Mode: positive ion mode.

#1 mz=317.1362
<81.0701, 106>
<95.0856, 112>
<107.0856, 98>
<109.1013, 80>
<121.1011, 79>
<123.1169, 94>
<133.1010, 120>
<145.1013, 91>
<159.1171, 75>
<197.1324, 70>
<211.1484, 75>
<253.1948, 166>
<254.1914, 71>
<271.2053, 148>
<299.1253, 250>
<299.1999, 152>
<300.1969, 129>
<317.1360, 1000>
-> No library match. Formula: undetermined. Neutral losses: H2O to 299.1253. By mass alone: 145.1013 C11H13+, 133.1010 C10H13+, 123.1169 C9H15+, 121.1011 C9H13+, 109.1013 C8H13+, 107.0856 C8H11+, 95.0856 C7H11+, 81.0701 C6H9+. Eluted at 168 s.

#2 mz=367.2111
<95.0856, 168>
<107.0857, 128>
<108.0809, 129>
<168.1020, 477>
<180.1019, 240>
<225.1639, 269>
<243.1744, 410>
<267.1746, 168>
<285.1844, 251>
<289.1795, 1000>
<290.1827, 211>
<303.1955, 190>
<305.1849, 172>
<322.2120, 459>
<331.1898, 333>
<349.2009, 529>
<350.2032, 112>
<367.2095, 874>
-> C20H31O6+; most likely C20H30O6 as [M+H]+. No structure assigned. A better scan would help confirm this. Eluted at 171 s.

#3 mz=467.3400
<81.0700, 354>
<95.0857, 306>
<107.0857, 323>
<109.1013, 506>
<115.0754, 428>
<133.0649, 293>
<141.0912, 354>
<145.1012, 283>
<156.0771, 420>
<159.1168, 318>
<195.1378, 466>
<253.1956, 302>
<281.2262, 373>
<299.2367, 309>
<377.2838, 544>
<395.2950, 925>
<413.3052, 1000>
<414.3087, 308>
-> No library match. Formula: undetermined. By mass alone: 159.1168 C12H15+, 145.1012 C11H13+, 109.1013 C8H13+, 107.0857 C8H11+, 95.0857 C7H11+, 81.0700 C6H9+. Eluted at 172 s.

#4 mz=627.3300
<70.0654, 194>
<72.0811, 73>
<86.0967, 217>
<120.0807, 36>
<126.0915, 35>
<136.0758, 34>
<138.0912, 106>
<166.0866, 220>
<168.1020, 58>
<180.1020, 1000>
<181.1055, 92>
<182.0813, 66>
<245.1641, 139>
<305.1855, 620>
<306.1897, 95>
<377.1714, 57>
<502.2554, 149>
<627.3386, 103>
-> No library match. Formula: undetermined. By mass alone: 86.0967 C5H12N+, 72.0811 C4H10N+, 70.0654 C4H8N+. Eluted at 173 s.

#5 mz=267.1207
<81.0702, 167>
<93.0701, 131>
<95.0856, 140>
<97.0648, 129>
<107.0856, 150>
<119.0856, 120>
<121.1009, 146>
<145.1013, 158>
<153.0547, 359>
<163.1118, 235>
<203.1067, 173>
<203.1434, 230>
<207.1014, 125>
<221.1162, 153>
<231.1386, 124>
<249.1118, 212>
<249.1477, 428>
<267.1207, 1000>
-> Best ion formula, uncertain: C14H19O5+. Another ion of the same compound would help confirm this. Eluted at 174 s.

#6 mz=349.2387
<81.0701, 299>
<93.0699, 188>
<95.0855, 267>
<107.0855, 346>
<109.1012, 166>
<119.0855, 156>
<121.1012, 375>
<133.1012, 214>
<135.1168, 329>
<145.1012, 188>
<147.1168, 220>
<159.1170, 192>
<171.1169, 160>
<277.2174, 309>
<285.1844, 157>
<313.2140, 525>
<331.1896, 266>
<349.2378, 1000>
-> C21H33O4+; most likely C21H32O4 as [M+H]+. No structure assigned. Eluted at 175 s.
Structure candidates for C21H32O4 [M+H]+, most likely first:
- Alfadolone, CC12CC(=O)C3C(CCC4CC(O)CCC43C)C1CCC2C(=O)CO: 0.18
- CC1(O)OC2OC3CC24C(CCC14)C1CCC2CC(O)CCC2(C)C31: 0.05
- CC1CC2C3CCC4CC(O)CCC4(C)C3C(=O)CC2(C)C1C(=O)O: 0.05
- CC(=O)C1(O)CCC2C3CCC4CC(O)CCC4(C)C3C(=O)CC21C: 0.05
- CC12CC(=O)C3C(CCC4CC(O)CCC43C)C1CCC2CC(=O)O: 0.04
- other: 0.63

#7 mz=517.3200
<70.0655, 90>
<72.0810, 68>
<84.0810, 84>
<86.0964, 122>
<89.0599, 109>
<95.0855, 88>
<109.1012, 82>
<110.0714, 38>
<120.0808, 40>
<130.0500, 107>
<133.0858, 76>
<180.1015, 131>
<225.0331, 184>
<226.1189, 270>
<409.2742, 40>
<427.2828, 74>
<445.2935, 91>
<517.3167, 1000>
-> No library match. Formula: undetermined. By mass alone: 130.0500 C5H8NO3+, 109.1012 C8H13+, 95.0855 C7H11+, 89.0599 C4H9O2+, 86.0964 C5H12N+, 84.0810 C5H10N+, 72.0810 C4H10N+, 70.0655 C4H8N+. Eluted at 181 s.

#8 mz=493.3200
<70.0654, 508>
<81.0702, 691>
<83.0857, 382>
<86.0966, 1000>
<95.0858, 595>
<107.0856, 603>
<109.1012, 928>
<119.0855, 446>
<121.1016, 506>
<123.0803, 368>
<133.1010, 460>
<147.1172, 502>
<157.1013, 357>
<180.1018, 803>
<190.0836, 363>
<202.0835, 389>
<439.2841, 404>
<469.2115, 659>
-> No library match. Formula: undetermined. By mass alone: 147.1172 C11H15+, 121.1016 C9H13+, 109.1012 C8H13+, 107.0856 C8H11+, 95.0858 C7H11+, 86.0966 C5H12N+, 81.0702 C6H9+, 70.0654 C4H8N+. Eluted at 181 s.

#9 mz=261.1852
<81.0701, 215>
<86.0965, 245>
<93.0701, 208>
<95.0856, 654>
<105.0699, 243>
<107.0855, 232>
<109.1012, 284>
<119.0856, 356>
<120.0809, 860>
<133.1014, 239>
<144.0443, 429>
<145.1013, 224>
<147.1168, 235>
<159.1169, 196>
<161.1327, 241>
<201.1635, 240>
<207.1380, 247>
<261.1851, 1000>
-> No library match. Formula: undetermined. Neutral losses: C2H4O2 to 201.1635. By mass alone: 161.1327 C12H17+, 147.1168 C11H15+, 133.1014 C10H13+, 119.0856 C9H11+, 109.1012 C8H13+, 105.0699 C8H9+, 95.0856 C7H11+, 86.0965 C5H12N+. Eluted at 182 s.

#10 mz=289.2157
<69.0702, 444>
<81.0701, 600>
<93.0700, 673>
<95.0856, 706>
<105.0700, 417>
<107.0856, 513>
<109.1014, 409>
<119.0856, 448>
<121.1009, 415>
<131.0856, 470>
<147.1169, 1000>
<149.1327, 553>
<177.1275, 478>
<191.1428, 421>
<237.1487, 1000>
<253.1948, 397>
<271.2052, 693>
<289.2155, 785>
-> Ion formula C19H29O2+; adduct and structure open. Eluted at 183 s.
Structure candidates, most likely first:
- CC12CC(O)C3C(CCC4CC(O)CCC43C)C1CCC2=O as [M+H-H2O]+: 0.17
- Dehydroepiandrosterone, CC12CCC3C(CC=C4CC(O)CCC43C)C1CCC2=O as [M+H]+: 0.13
- CC12CC(=O)C3C(CCC4CCCCC43C)C1CCC2=O as [M+H]+: 0.08
- CC12CCCC1C1CCC3CC(=O)CCC3(C)C1C(=O)C2 as [M+H]+ (in silico): 0.03
- other: 0.59

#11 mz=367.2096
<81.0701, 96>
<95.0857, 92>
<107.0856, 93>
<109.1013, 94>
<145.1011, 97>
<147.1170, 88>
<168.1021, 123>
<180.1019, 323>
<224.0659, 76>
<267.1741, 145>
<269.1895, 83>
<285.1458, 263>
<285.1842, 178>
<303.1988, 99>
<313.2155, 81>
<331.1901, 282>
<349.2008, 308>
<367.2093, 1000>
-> Best ion formula, uncertain: C20H31O6+. A better scan would help confirm this. Eluted at 184 s.

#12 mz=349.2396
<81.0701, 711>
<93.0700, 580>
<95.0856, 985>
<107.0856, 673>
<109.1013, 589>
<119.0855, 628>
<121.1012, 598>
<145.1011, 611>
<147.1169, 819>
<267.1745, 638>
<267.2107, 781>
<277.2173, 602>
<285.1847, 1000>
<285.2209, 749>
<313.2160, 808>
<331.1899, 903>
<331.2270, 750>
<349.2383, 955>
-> [M+H]+ of C21H32O4; a weak lead is Alfadolone, CC12CC(=O)C3C(CCC4CC(O)CCC43C)C1CCC2C(=O)CO or something close to it. Eluted at 187 s.
Structure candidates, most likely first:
- Alfadolone, CC12CC(=O)C3C(CCC4CC(O)CCC43C)C1CCC2C(=O)CO as [M+H]+: 0.45
- CC(=O)C1CCC2C3CCC4CC(O)C(O)CC4(C)C3C(=O)CC12C as [M+H]+: 0.07
- CC(=O)C1(O)CCC2C3CCC4CC(O)CCC4(C)C3C(=O)CC21C as [M+H]+: 0.06
- CC12CCC(O)CC1CCC1C2C(O)CC2(C)C1CCC2(O)C(=O)CO as [M+H-H2O]+: 0.06
- other: 0.36

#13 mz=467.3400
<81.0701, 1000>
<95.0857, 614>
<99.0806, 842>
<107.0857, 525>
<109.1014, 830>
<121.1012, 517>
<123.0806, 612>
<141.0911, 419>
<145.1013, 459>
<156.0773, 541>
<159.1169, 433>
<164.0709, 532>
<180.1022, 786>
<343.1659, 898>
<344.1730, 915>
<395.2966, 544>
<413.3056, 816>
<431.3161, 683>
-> C27H47O6+; most likely C27H46O6 as [M+H]+. No structure assigned. A better scan would help confirm this. Eluted at 187 s.

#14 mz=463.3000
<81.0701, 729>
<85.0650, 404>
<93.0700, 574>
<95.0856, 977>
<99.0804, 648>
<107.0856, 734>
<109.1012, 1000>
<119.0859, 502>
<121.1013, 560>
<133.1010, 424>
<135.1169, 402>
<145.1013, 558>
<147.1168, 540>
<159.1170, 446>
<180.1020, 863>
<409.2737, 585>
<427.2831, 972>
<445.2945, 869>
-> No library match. Ranked ion formulas (unconfirmed): C22H43N2O8+ (89% of fragment height). By mass alone: 147.1168 C11H15+, 145.1013 C11H13+, 121.1013 C9H13+, 109.1012 C8H13+, 107.0856 C8H11+, 95.0856 C7H11+, 93.0700 C7H9+, 81.0701 C6H9+. Eluted at 188 s.

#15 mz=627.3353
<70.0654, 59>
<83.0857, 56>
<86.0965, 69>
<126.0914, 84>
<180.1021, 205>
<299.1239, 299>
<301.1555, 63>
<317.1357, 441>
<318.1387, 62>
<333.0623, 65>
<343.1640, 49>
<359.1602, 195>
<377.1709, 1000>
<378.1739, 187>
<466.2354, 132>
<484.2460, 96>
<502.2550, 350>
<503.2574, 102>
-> C33H47N4O8+; most likely C33H46N4O8 as [M+H]+. No structure assigned. Eluted at 188 s.

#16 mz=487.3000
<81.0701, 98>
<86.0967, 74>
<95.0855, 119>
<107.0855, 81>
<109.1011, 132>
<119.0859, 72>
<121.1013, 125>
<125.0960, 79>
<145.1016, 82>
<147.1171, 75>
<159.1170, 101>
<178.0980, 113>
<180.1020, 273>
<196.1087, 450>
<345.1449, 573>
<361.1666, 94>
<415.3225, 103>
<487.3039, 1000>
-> Best ion formula, uncertain: C25H39N6O4+. A better scan would help confirm this. Eluted at 188 s.

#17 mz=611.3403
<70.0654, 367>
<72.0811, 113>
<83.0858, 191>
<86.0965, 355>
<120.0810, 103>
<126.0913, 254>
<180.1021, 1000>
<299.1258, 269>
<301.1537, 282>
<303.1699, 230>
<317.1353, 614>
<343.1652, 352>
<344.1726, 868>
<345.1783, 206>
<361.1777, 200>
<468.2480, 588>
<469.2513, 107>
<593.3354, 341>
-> C33H47N4O7+; most likely C33H46N4O7 as [M+H]+. No structure assigned. Eluted at 188 s.

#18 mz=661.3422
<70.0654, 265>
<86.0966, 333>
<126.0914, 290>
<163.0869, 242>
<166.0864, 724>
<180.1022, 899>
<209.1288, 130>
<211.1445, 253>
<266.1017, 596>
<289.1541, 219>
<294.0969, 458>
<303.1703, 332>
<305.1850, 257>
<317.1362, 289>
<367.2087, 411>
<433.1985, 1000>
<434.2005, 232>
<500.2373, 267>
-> Best ion formula, uncertain: C33H49N4O10+. Eluted at 188 s.

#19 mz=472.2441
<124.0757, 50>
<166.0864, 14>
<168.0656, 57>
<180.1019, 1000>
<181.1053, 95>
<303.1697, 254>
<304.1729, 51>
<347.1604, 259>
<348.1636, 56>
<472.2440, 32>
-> Best ion formula, uncertain: C25H34N3O6+. Another ion of the same compound would help confirm this. Eluted at 192 s.

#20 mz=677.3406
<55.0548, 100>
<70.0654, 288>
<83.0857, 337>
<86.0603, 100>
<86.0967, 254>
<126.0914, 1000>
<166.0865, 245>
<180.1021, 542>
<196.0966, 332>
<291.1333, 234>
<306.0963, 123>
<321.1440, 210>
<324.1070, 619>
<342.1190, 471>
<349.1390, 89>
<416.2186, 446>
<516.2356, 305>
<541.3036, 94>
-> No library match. Formula: undetermined. By mass alone: 86.0967 C5H12N+, 86.0603 C4H8NO+, 83.0857 C6H11+, 70.0654 C4H8N+, 55.0548 C4H7+. Eluted at 195 s.

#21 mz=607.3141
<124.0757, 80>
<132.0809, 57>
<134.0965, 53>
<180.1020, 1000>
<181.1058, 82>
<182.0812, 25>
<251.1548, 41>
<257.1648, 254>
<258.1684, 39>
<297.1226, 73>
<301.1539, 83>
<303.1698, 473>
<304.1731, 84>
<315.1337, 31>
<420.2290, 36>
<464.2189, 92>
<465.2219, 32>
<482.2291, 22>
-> C33H43N4O7+; most likely C33H42N4O7 as [M+H]+. No structure assigned. Eluted at 198 s.

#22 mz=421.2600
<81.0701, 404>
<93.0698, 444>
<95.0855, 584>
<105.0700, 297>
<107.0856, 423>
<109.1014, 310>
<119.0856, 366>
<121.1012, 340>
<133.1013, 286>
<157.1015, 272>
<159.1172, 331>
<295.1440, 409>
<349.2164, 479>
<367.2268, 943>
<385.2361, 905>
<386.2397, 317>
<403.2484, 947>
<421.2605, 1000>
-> C24H37O6+; most likely C24H36O6 as [M+H]+. No structure assigned. Eluted at 199 s.

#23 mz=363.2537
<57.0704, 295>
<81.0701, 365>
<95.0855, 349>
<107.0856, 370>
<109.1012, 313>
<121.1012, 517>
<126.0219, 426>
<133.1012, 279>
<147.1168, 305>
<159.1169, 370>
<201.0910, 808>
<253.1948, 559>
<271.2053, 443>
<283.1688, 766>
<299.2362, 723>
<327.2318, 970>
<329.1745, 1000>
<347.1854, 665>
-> C22H35O4+; most likely C22H34O4 as [M+H]+. No structure assigned. Class: Steroids and steroid derivatives. Eluted at 203 s.
Structure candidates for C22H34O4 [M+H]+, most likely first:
- CC(C(=O)O)C1CCC2C3CCC4CC(O)CCC4(C)C3C(=O)CC12C: 0.20
- CC1CCC2C3CCC(C(C)C(=O)O)C3(C)CC(=O)C23CCCC(C1)O3: 0.07
- CC1C(=O)OC2CC3C4CCC5CC(O)C(O)CC5(C)C4CCC3(C)C21: 0.06
- other: 0.67

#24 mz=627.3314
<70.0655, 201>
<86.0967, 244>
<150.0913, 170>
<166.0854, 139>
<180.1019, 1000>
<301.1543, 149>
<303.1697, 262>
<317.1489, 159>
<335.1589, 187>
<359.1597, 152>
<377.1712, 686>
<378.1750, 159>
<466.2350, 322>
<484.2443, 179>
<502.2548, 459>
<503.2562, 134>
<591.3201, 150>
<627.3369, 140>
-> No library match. Formula: undetermined. By mass alone: 86.0967 C5H12N+, 70.0655 C4H8N+. Eluted at 206 s.

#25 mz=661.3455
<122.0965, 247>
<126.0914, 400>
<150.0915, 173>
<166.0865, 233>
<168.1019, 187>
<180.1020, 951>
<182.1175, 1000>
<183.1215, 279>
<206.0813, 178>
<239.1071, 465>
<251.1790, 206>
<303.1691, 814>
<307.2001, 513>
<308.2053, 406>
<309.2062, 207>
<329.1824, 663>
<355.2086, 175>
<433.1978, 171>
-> Best ion formula, uncertain: C33H49N4O10+. A better scan would help confirm this. Eluted at 210 s.

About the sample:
Source: Rattus norvegicus
MS platform: Q Exactive
This injection: material: feces
Title: ONR RatStudy
Tags: Sleep Deprivation
